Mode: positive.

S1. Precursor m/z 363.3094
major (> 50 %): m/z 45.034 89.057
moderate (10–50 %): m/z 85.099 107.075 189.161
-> [M+H]+ of C20H42O5; probably 3,6,9,12-Tetraoxatetracosan-1-ol, CCCCCCCCCCCCOCCOCCOCCOCCO or a near isomer. Much of the strong signal is not assigned to this ion.

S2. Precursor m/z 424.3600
major (> 50 %): m/z 89.058
moderate (10–50 %): m/z 45.033 [C2H5O+] 71.086 [C5H11+] 133.085 302.196
minor (≤ 10 %): m/z 85.098 97.106 99.116 [C7H15+] 102.089 128.104 151.099 195.128 239.136 384.766 407.353
-> [M+NH4]+ of C22H46O6; a weak lead is Laureth-5, CCCCCCCCCCCCOCCOCCOCCOCCOCCO or something close to it. Likely class: Organooxygen compounds.
Possible structures for C22H46O6 [M+NH4]+ (probability): Laureth-5, CCCCCCCCCCCCOCCOCCOCCOCCOCCO (68%) | something else (32%)

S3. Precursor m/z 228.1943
major (> 50 %): m/z 67.053 [C5H7+] 81.070 [C6H9+] 83.083 95.086 [C7H11+] 100.113 [C6H14N+] 109.101 [C8H13+]
moderate (10–50 %): m/z 44.050 [C2H6N+] 60.047 70.067 [C4H8N+] 81.062 88.075 [C4H10NO+] 93.072 100.077 [C5H10NO+] 104.999 107.081 107.087 [C8H11+] 119.063 123.082 [C8H11O+] 133.077 136.087 146.113 168.059 172.082 183.115 200.069
-> Ion formula probably C13H26NO2+.

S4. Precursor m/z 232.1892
major (> 50 %): m/z 72.045 [C3H6NO+]
moderate (10–50 %): m/z 41.039 [C3H5+] 55.018 [C3H3O+] 55.056 [C4H7+] 67.057 69.070 [C5H9+] 81.068 83.086 [C6H11+] 86.059 [C4H8NO+] 95.088
minor (≤ 10 %): m/z 57.069 [C4H9+] 59.038 71.049 [C4H7O+] 73.050 93.067 107.079 109.102 [C8H13+] 121.062 128.105 [C7H14NO+] 142.125
-> C12H26NO3+; most likely C12H25NO3 as [M+H]+. No structure assigned.

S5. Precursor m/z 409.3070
major (> 50 %): m/z 69.070 [C5H9+]
moderate (10–50 %): m/z 81.070 [C6H9+] 83.087 [C6H11+] 107.085 [C8H11+] 109.101 [C8H13+] 131.084 [C10H11+] 133.102 [C10H13+] 135.118 [C10H15+] 143.088 145.094 169.105 171.086 183.119 185.129 195.122 201.130 225.129 [C16H17O+] 237.158 239.176 267.176 [C19H23O+] 363.269 [C26H35O+ loss of C2H6O] 363.304 [C27H39+ loss of CH2O2] 381.310 391.295 [C28H39O+ loss of H2O]
minor (≤ 10 %): m/z 57.068 [C4H9+] 121.066 [C8H9O+] 147.117 [C11H15+] 163.150 [C12H19+] 173.096 [C12H13O+] 197.134 [C15H17+] 199.150 [C15H19+] 213.124 223.115 227.142 [C16H19O+] 251.147 255.211 [C19H27+]
-> Ion formula probably C28H41O2+. Another ion of the same compound would help confirm this.

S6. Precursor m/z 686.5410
major (> 50 %): m/z 89.059 [C4H9O2+] 285.277 [C18H37O2+]
moderate (10–50 %): m/z 71.085 [C5H11+] 99.122 117.090 [C6H13O2+] 133.087 [C6H13O3+] 177.108 191.127 [C9H19O4+] 221.143 265.165 [C12H25O6+] 309.197 329.303 [C20H41O3+] 342.013 343.018 357.076 429.088 430.082 431.075 611.472 [C32H67O10+ loss of C3H9NO] 669.491
minor (≤ 10 %): m/z 45.032 [C2H5O+] 85.102 [C6H13+] 87.044 [C4H7O2+] 97.097 105.091 [C5H13O2+] 125.135 127.147 [C9H19+] 147.106 155.179 [C11H23+] 197.224 355.054 373.338 429.074 441.305 [C21H45O9+] 468.415 651.478
-> Ion formula probably C35H76NO11+.
Possible structures for C35H72O11 [M+NH4]+ (probability): CCCCCCCCCCCCCCCOCCOCCOCCOCCOCCOCCOCCOCCOCCOCCO (40%) | CCCCCCCCCCOCCOCCOCCOCCOCCOCCOCCOCCOCCOCCOCCCCC (7%) | something else (53%)

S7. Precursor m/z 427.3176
major (> 50 %): m/z 69.070 [C5H9+] 83.086 [C6H11+] 109.101 [C8H13+] 145.100 [C11H13+] 147.115 [C11H15+] 363.301 [C27H39+ loss of CH2O2 + H2O] 391.300 [C28H39O+ loss of 2 H2O]
moderate (10–50 %): m/z 81.069 [C6H9+] 105.070 [C8H9+] 107.085 [C8H11+] 119.084 [C9H11+] 121.101 [C9H13+] 133.101 [C10H13+] 135.081 [C9H11O+] 135.120 149.133 [C11H17+] 157.097 159.117 [C12H15+] 161.096 [C11H13O+] 173.134 [C13H17+] 185.139 197.132 [C15H17+] 202.106 209.127 211.151 217.192 227.139 237.167 265.189 267.176 [C19H23O+] 279.212 [C21H27+] 309.262 311.239 [C22H31O+] 349.282 381.312 [C27H41O+ loss of CH2O2] 409.314 [C28H41O2+ loss of H2O]
-> Ion formula probably C28H43O3+. Another ion of the same compound would help confirm this.

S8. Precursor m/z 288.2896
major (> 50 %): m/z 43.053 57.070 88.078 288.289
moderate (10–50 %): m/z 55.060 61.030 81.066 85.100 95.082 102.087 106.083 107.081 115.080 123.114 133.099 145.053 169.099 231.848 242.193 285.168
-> Ion formula probably C17H38NO2+. Much of the strong signal is not assigned to this ion.

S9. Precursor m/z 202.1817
major (> 50 %): m/z 102.091 [C5H12NO+]
moderate (10–50 %): m/z 44.049 [C2H6N+] 62.060 [C2H8NO+] 84.081 [C5H10N+ tetrahydropyridinium (piperidine type)] 85.064 [C5H9O+]
minor (≤ 10 %): m/z 57.069 [C4H9+] 58.064 [C3H8N+] 81.069 [C6H9+] 123.116 202.178 [C11H24NO2+ (precursor)]
-> [M+H]+ of C11H23NO2, probably 4-Hydroxy-1-(2-hydroxyethyl)-2,2,6,6-tetramethylpiperidine, CC1(C)CC(O)CC(C)(C)N1CCO. Likely class: Piperidines.
Possible structures for C11H23NO2 [M+H]+ (probability): 4-Hydroxy-1-(2-hydroxyethyl)-2,2,6,6-tetramethylpiperidine, CC1(C)CC(O)CC(C)(C)N1CCO (73%) | 1-(2-hydroxyethyl)-2,2,5,5-tetramethylpiperidin-4-ol, CC1(C)CN(CCO)C(C)(C)CC1O (6%) | 1-(2-hydroxyethyl)-2,2,5,6-tetramethylpiperidin-4-ol, CC1C(O)CC(C)(C)N(CCO)C1C (5%) | something else (16%)

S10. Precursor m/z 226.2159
major (> 50 %): m/z 45.033 [C2H5O+] 55.055 [C4H7+] 59.046
moderate (10–50 %): m/z 41.039 [C3H5+] 68.054 71.048 [C4H7O+] 72.081 [C4H10N+] 77.036 79.054 [C6H7+] 81.069 [C6H9+] 83.050 [C5H7O+] 84.080 [C5H10N+] 86.059 [C4H8NO+] 87.045 89.058 91.052 [C7H7+] 93.070 [C7H9+] 95.089 96.082 [C6H10N+] 97.063 [C6H9O+] 103.074 105.031 106.034 107.084 [C8H11+] 121.101 [C9H13+] 131.087 133.101 148.022 169.987 183.063 197.085 211.100
minor (≤ 10 %): m/z 60.043 [C2H6NO+] 66.036 206.185
-> Ion formula probably C14H28NO+.

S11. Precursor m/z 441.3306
major (> 50 %): m/z 441.333 [C24H45N2O5+ (precursor)]
moderate (10–50 %): m/z 140.142 [C9H18N+] 184.169 [C11H22NO+] 301.208 341.247 [C23H33O2+]
minor (≤ 10 %): m/z 58.066 [C3H8N+] 84.082 202.108 [C9H16NO4+] 302.192
-> C24H45N2O5+; most likely C24H44N2O5 as [M+H]+. No structure assigned. A better scan would help confirm this.
Possible structures for C24H44N2O5 [M+H]+ (probability): CC1(C)CC(OC(=O)CCC(=O)OC2CC(C)(C)N(CCO)C(C)(C)C2)CC(C)(C)N1 (in silico) (13%) | something else (87%)

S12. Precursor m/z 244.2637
major (> 50 %): m/z 43.052 [C3H7+] 57.068 [C4H9+] 71.085 [C5H11+] 83.086 [C6H11+]
moderate (10–50 %): m/z 60.045 [C2H6NO+] 62.053 69.069 [C5H9+] 81.069 [C6H9+] 93.078 121.094 124.118 184.142 198.179
-> Ion formula probably C15H34NO+.

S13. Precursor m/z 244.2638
major (> 50 %): m/z 43.053 [C3H7+] 44.047 57.069 [C4H9+] 71.086 [C5H11+] 81.070 [C6H9+] 83.085 [C6H11+] 93.067 95.086 [C7H11+]
moderate (10–50 %): m/z 41.039 [C3H5+] 55.054 [C4H7+] 59.051 [C3H7O+] 59.059 65.042 67.054 [C5H7+] 69.071 [C5H9+] 81.065 85.099 91.058 97.099 100.082 105.081 109.104 114.057 121.100 130.058 138.125 140.081 151.107 163.142 172.117 180.168 180.177 209.152 244.261 [C15H34NO+ (precursor)]
-> Ion formula probably C15H34NO+. A better scan would help confirm this.

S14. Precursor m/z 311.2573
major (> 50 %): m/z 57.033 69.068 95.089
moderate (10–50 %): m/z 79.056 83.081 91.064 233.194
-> The ion is C19H35O3+. Much of the strong signal is not assigned to this ion.

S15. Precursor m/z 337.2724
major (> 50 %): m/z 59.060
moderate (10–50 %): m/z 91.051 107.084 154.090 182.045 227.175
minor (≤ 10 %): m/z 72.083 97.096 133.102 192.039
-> Ion formula probably C21H37O3+. Much of the strong signal is not assigned to this ion.

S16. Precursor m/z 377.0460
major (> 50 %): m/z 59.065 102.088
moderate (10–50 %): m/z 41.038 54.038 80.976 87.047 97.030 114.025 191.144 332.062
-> The ion is C12H18KO11+. Another ion of the same compound would help confirm this.
